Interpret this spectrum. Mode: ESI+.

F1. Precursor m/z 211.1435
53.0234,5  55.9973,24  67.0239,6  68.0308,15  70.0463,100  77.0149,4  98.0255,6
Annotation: Ion formula probably C11H19N2O2+. Much of the strong signal is not assigned to this ion. Retention 73 s.

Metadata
Species: Antarctic bacteria
MS platform: Agilent QTOF
Study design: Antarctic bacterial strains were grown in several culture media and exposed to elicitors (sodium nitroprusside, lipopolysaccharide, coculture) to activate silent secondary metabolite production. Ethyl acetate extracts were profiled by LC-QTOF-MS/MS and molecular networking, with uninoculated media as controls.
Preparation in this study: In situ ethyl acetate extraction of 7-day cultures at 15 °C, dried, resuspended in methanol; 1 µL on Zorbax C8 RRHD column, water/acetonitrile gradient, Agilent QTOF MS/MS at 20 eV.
Run details: treatment: lipopolysaccharide (LPS); medium: CGA
Data set: Genomic and metabolomic analysis of Antarctic bacteria revealed culture and elicitation conditions for the production of antimicrobial compounds
